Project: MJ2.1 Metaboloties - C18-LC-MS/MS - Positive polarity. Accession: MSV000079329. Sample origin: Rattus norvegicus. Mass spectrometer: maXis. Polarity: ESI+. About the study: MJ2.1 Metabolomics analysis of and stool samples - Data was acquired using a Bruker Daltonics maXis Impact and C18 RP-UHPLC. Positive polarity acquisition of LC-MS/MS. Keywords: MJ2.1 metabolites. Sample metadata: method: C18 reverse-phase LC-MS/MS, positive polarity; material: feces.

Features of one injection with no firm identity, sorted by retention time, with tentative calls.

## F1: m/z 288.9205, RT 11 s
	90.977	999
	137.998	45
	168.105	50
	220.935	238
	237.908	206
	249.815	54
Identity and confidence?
Likely inorganic or metal-containing ion. Estimated probability 0.80.

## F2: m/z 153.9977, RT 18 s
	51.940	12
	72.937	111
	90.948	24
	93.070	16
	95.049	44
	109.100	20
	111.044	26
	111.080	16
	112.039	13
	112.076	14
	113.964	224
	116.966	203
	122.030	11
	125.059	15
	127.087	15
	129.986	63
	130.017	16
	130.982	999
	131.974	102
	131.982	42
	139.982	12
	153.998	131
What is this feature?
Likely inorganic or metal-containing ion. Estimated probability 0.80.

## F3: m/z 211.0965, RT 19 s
	65.943	31
	80.948	193
	82.027	225
	84.960	59
	89.038	34
	95.086	44 C7H11+
	105.033	595 C7H5O+
	144.005	40
	149.060	999 C9H9O2+ loss of C2H6O2
	150.063	49
	170.958	53
	197.223	38
Which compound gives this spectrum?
Best ion formula, uncertain: C11H15O4+. This spectrum alone may not be enough to confirm it. Estimated probability 0.76.
Candidates for C11H14O4 [M+H]+, with the chance of each: 2-(2-Hydroxyethoxy)ethyl benzoate, O=C(OCCOCCO)c1ccccc1, p=0.58 | none of these, p=0.42

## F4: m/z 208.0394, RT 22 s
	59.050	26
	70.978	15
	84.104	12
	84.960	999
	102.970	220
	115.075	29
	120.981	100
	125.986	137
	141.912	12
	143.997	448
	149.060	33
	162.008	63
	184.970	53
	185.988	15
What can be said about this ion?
Likely calcium adduct ion: CaC7H10N3O2+. Estimated probability 0.80.

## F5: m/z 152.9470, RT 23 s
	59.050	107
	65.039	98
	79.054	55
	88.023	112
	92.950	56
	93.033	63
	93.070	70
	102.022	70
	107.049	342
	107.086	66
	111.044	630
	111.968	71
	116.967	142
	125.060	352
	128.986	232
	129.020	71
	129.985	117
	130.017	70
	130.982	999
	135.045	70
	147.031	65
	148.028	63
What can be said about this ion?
No confident match or formula.

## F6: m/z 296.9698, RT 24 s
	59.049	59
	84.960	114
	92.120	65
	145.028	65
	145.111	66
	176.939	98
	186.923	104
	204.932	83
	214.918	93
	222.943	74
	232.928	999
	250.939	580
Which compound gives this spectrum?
Likely inorganic or metal-containing ion. Estimated probability 0.80.

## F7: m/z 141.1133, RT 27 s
	56.943	14
	58.066	60 C3H8N+ loss of C3H5N3
	71.061	53 C3H7N2+ loss of C3H6N2
	72.937	44
	74.097	120 C4H12N+ loss of C2HN3
	80.945	8
	85.076	290 C4H9N2+ loss of C2H4N2
	90.948	30
	95.086	36
	96.045	8
	97.029	26
	98.071	173 C4H8N3+ loss of C2H5N
	100.024	13
	100.039	18
	112.087	517 C5H10N3+ loss of CH3N
	113.090	16
	113.964	116
	116.966	60
	117.966	26
	118.963	18
	131.974	57
	141.113	999 C6H13N4+ precursor
Annotation?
Likely Methenamine, C1N2CN3CN1CN(C2)C3 or a close isomer (C6H12N4, [M+H]+). Class: Diazinanes. Estimated probability 0.85.
Candidates for C6H12N4 [M+H]+, with the chance of each: Methenamine, C1N2CN3CN1CN(C2)C3, p=0.43 | none of these, p=0.57

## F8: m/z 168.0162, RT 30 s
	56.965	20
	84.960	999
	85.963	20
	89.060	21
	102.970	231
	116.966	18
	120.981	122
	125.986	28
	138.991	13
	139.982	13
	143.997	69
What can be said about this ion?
Likely inorganic or metal-containing ion. Estimated probability 0.80.

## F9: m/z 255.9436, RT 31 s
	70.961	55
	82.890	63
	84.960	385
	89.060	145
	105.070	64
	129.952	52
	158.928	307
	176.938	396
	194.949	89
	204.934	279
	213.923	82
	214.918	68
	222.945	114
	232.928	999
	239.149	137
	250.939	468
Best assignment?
Likely inorganic or metal-containing ion. Estimated probability 0.80.

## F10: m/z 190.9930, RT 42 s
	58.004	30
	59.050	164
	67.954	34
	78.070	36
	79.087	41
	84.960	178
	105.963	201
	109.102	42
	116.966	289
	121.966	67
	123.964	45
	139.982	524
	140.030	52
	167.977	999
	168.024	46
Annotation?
Likely inorganic or metal-containing ion. Estimated probability 0.80.

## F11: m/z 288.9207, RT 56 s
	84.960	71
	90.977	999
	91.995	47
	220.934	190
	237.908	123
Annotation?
Likely inorganic or metal-containing ion. Estimated probability 0.80.

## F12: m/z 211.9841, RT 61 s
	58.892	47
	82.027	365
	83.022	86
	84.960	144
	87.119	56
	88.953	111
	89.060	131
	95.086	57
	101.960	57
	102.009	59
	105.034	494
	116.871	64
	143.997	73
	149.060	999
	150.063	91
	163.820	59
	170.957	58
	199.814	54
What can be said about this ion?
No confident match or formula.

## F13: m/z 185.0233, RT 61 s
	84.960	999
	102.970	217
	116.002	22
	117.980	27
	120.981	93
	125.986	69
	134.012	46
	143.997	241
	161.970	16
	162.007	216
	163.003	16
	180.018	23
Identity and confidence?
Likely calcium adduct ion: CaC5H9N2O3+. Estimated probability 0.93.

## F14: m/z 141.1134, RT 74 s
	58.066	57 C3H8N+ loss of C3H5N3
	67.055	8
	71.061	53 C3H7N2+ loss of C3H6N2
	72.937	38
	74.097	129 C4H12N+ loss of C2HN3
	85.076	284 C4H9N2+ loss of C2H4N2
	90.948	26
	95.086	27
	96.044	9
	97.029	31
	98.071	136 C4H8N3+ loss of C2H5N
	100.024	16
	100.039	19
	112.087	513 C5H10N3+ loss of CH3N
	113.090	8
	113.964	105
	114.089	16
	116.966	52
	117.966	20
	118.963	23
	131.974	46
	141.114	999 C6H13N4+ precursor
What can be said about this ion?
[M+H]+ of C6H12N4; a weak lead is 1,3,5,7-tetrazatricyclo[5.1.1.13,5]decane, C1N2CN1CN1CN(C1)C2 or something close to it. Estimated probability 0.51.
Candidates for C6H12N4 [M+H]+, with the chance of each: Methenamine, C1N2CN3CN1CN(C2)C3, p=0.30 | 1,3,5,7-tetrazatricyclo[5.1.1.13,5]decane, C1N2CN1CN1CN(C1)C2, p=0.08 | none of these, p=0.62

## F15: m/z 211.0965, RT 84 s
	53.941	34
	71.006	40
	80.948	288
	82.027	95
	84.960	42
	88.953	40
	105.034	512 C7H5O+
	149.060	999 C9H9O2+ loss of C2H6O2
	165.075	41
Identity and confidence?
Best ion formula, uncertain: C11H15O4+. This spectrum alone may not be enough to confirm it. Estimated probability 0.67.
Candidates for C11H14O4 [M+H]+, with the chance of each: 2-(2-Hydroxyethoxy)ethyl benzoate, O=C(OCCOCCO)c1ccccc1, p=0.51 | none of these, p=0.49

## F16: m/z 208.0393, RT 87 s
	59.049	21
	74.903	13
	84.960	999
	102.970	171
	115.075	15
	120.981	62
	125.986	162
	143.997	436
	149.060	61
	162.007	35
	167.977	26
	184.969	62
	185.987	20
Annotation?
Likely calcium adduct ion: CaC7H10N3O2+. Estimated probability 0.80.

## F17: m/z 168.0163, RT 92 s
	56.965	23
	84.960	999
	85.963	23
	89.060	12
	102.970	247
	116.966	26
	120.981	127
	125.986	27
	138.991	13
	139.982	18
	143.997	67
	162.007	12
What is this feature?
Likely inorganic or metal-containing ion. Estimated probability 0.80.

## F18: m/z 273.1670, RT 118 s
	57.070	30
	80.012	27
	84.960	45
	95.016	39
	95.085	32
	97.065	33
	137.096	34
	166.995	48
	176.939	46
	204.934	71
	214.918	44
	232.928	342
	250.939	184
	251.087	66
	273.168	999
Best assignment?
Likely inorganic or metal-containing ion. Estimated probability 0.80.

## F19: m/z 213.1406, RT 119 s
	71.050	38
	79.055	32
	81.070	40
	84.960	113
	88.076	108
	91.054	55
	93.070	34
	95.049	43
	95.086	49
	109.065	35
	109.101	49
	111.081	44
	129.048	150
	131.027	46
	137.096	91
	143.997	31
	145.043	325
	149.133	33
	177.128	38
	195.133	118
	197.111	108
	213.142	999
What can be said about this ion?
Fragments with one fitting formula: 149.133 C11H17+, 109.101 C8H13+, 95.086 C7H11+, 93.070 C7H9+, 91.054 C7H7+, 81.070 C6H9+, 79.055 C6H7+. Possible markers: 91.054 (benzyl or tropylium).

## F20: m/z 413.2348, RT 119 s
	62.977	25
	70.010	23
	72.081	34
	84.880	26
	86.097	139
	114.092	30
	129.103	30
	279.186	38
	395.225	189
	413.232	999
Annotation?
Precursor loses H2O to 395.225. Fragments with one fitting formula: 129.103 C6H13N2O+, 86.097 C5H12N+, 72.081 C4H10N+. Possible markers: 86.097 (leucine or isoleucine immonium). Ranked ion formulas (unconfirmed): C25H34ClN2O+ 0.20.

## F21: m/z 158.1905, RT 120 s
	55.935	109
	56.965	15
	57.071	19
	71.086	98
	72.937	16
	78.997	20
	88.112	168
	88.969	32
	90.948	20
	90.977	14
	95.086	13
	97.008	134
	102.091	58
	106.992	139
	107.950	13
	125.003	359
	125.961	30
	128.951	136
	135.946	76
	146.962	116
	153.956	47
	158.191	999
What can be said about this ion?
Ion C10H24N+, likely [M+H]+ of C10H23N; structure open.

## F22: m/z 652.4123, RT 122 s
	56.059	41
	61.031	43
	70.065	101
	73.029	55 C3H5O2+
	76.094	48
	84.044	65
	84.081	88
	86.097	222
	87.044	96 C4H7O2+
	89.060	999 C4H9O2+
	99.936	54
	120.081	77
	129.102	70
	133.086	659 C6H13O3+
	177.113	232 C8H17O4+
	309.063	53
	628.917	59
Identity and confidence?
Best ion formula, uncertain: C28H62NO15+. Class: Organooxygen compounds. Estimated probability 0.90.
